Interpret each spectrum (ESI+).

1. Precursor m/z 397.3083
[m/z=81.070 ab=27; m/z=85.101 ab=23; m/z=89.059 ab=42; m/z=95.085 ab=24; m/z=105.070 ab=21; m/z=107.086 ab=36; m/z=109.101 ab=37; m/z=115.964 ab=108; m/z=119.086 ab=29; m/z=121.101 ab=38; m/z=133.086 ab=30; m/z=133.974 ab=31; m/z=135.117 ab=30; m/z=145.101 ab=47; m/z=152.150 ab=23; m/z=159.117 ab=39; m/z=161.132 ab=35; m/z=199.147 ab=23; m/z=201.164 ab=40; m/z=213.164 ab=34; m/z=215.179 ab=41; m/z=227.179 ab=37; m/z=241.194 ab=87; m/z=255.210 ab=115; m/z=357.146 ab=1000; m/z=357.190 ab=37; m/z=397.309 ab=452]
Ion formula C27H41O2+; adduct and structure open. A better scan would help confirm this. Some main peaks are unassigned, so the spectrum may be mixed. tR 7.8 min.

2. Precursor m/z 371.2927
[m/z=81.070 ab=412 annotation=C6H9+; m/z=95.085 ab=382 annotation=C7H11+; m/z=107.085 ab=268 annotation=C8H11+; m/z=109.101 ab=308 annotation=C8H13+; m/z=115.075 ab=579 annotation=C6H11O2+; m/z=119.085 ab=180 annotation=C9H11+; m/z=121.101 ab=330 annotation=C9H13+; m/z=133.101 ab=330 annotation=C10H13+; m/z=135.117 ab=470 annotation=C10H15+; m/z=147.117 ab=421 annotation=C11H15+; m/z=149.132 ab=365 annotation=C11H17+; m/z=161.132 ab=565 annotation=C12H17+; m/z=163.148 ab=347 annotation=C12H19+; m/z=175.148 ab=414 annotation=C13H19+ (loss of C12H20O2); m/z=189.163 ab=349 annotation=C14H21+ (loss of C11H18O2); m/z=195.138 ab=182 annotation=C12H19O2+ (loss of C13H20); m/z=201.163 ab=494 annotation=C15H21+ (loss of C10H18O2); m/z=209.153 ab=186 annotation=C13H21O2+ (loss of C12H18); m/z=215.179 ab=581 annotation=C16H23+ (loss of C9H16O2); m/z=221.153 ab=169 annotation=C14H21O2+ (loss of C11H18); m/z=229.195 ab=226 annotation=C17H25+ (loss of C8H14O2); m/z=235.169 ab=171 annotation=C15H23O2+ (loss of C10H16); m/z=243.211 ab=207 annotation=C18H27+ (loss of C7H12O2); m/z=261.185 ab=218 annotation=C17H25O2+ (loss of C8H14); m/z=289.216 ab=217 annotation=C19H29O2+ (loss of C6H10); m/z=321.257 ab=205 annotation=C24H33+ (loss of CH6O2); m/z=339.268 ab=232 annotation=C24H35O+ (loss of CH4O); m/z=371.294 ab=1000 annotation=C25H39O2+ (precursor)]
Likely Methyl Deoxycholate, COC(=O)CCC(C)C1CCC2C3CCC4CC(O)CCC4(C)C3CC(O)C12C or a close isomer (C25H42O4, [M+H-2H2O]+). Class: Steroids and steroid derivatives. (p = 0.83). tR 7.8 min.
Candidates, with the chance of each: Methyl Deoxycholate, COC(=O)CCC(C)C1CCC2C3CCC4CC(O)CCC4(C)C3CC(O)C12C as [M+H-2H2O]+, p=0.48; COC(=O)CCC(C)C1CCC2C3C(O)CC4CC(O)CCC4(C)C3CCC12C as [M+H-2H2O]+, p=0.06; COC(=O)CCC(C)C1CCC2C3CCC4C=CCCC4(C)C3CC(O)C12C as [M+H-H2O]+, p=0.05; COC(=O)CCC(C)C1CCC2C3CCC4CC(O)CCC4(C)C3C(O)CC12C as [M+H-2H2O]+, p=0.05; CC(CCC(=O)O)C1(C)CCC2C3C(O)CC4CC(O)CCC4(C)C3CCC21C as [M+H-2H2O]+, p=0.03; other, p=0.33

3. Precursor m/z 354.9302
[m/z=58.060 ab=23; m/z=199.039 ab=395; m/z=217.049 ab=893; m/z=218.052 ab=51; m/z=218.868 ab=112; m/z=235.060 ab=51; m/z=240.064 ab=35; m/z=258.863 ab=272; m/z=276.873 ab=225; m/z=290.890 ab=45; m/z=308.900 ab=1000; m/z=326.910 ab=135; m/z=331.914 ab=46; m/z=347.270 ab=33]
Likely inorganic or metal-containing ion. A better scan would help confirm this. (p = 0.78). tR 7.9 min.

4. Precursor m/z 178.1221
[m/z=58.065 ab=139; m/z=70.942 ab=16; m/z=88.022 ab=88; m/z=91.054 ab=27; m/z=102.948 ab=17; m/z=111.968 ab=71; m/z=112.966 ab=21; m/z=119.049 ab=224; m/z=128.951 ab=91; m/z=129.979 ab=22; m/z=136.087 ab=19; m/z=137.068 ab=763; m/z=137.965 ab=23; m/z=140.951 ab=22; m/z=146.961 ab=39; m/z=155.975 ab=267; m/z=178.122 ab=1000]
Best ion formula, uncertain: C11H16NO+. tR 7.9 min.

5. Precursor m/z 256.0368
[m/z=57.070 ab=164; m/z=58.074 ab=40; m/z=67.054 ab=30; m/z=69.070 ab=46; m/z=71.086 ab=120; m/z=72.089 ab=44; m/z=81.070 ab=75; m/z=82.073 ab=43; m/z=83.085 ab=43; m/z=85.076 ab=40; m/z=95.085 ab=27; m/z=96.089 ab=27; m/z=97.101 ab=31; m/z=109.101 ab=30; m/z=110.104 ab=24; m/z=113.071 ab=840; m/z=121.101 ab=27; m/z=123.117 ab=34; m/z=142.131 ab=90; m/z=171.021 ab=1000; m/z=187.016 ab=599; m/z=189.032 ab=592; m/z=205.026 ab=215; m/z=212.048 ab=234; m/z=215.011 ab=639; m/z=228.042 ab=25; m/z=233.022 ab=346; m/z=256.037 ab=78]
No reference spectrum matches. No formula scored well. Precursor loses CO2 to 212.048. Small ions: 113.071 C5H9N2O+, 81.070 C6H9+. tR 7.9 min.

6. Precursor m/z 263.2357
[m/z=57.070 ab=394 annotation=C4H9+; m/z=67.054 ab=396 annotation=C5H7+ (loss of C13H24O); m/z=69.070 ab=147 annotation=C5H9+ (loss of C13H22O); m/z=71.086 ab=333 annotation=C5H11+ (loss of C13H20O); m/z=79.054 ab=142 annotation=C6H7+ (loss of C12H24O); m/z=81.070 ab=755 annotation=C6H9+ (loss of C12H22O); m/z=83.085 ab=156 annotation=C6H11+ (loss of C12H20O); m/z=91.054 ab=133 annotation=C7H7+ (loss of C11H24O); m/z=93.070 ab=187 annotation=C7H9+ (loss of C11H22O); m/z=95.085 ab=752 annotation=C7H11+ (loss of C11H20O); m/z=97.101 ab=118 annotation=C7H13+ (loss of C11H18O); m/z=105.070 ab=145 annotation=C8H9+ (loss of C10H22O); m/z=107.085 ab=369 annotation=C8H11+ (loss of C10H20O); m/z=109.101 ab=585 annotation=C8H13+ (loss of C10H18O); m/z=119.085 ab=279 annotation=C9H11+ (loss of C9H20O); m/z=121.101 ab=326 annotation=C9H13+ (loss of C9H18O); m/z=123.117 ab=386 annotation=C9H15+ (loss of C9H16O); m/z=133.101 ab=448 annotation=C10H13+ (loss of C8H18O); m/z=135.117 ab=246 annotation=C10H15+ (loss of C8H16O); m/z=137.132 ab=137 annotation=C10H17+ (loss of C8H14O); m/z=141.127 ab=212 annotation=C9H17O+ (loss of C9H14); m/z=147.117 ab=295 annotation=C11H15+ (loss of C7H16O); m/z=149.132 ab=196 annotation=C11H17+ (loss of C7H14O); m/z=161.132 ab=289 annotation=C12H17+ (loss of C6H14O); m/z=163.148 ab=198 annotation=C12H19+ (loss of C6H12O); m/z=175.148 ab=194 annotation=C13H19+ (loss of C5H12O); m/z=245.226 ab=906 annotation=C18H29+ (loss of H2O); m/z=263.236 ab=1000 annotation=C18H31O+ (precursor)]
Ion formula C18H31O+; adduct and structure open. Class: Fatty Acyls. (p = 1.00). tR 7.9 min.

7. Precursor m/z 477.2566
[m/z=115.037 ab=32; m/z=158.982 ab=31; m/z=176.992 ab=1000 annotation=C3H7NaO5P+; m/z=195.003 ab=442 annotation=C3H9NaO6P+; m/z=251.029 ab=769 annotation=C6H13NaO7P+; m/z=385.211 ab=211 annotation=C18H35NaO5P+ (loss of C3H8O3); m/z=403.222 ab=48 annotation=C18H37NaO6P+ (loss of C3H6O2); m/z=435.306 ab=31; m/z=477.258 ab=269 annotation=C21H43NaO8P+ (precursor)]
Tentatively the lipid LPG O-15:1 (C21H43O8P, [M+Na]+). (p = 0.60). tR 7.9 min.

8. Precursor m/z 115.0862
[m/z=56.050 ab=26 annotation=C3H6N+ (loss of C2H5NO); m/z=58.065 ab=216 annotation=C3H8N+ (loss of C2H3NO); m/z=87.092 ab=138 annotation=C4H11N2+ (loss of CO); m/z=115.086 ab=1000 annotation=C5H11N2O+ (precursor)]
Ion C5H11N2O+, likely [M+H]+ of C5H10N2O; structure open. (p = 0.90). tR 7.9 min.
Candidates for C5H10N2O [M+H]+, with the chance of each: 1,3-Dimethyl-2-imidazolidinone, CN1CCN(C)C1=O, p=0.34; 1-methylpiperazin-2-one, CN1CCNCC1=O, p=0.07; other, p=0.59

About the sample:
Sample origin: Varecia variegata
MS platform: Q Exactive
Preparation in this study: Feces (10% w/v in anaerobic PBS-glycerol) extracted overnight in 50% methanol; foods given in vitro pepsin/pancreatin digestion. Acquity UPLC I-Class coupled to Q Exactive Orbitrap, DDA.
Method: LC-MS/MS, Q Exactive, DDA
Material: feces
Extract: 50% methanol
Data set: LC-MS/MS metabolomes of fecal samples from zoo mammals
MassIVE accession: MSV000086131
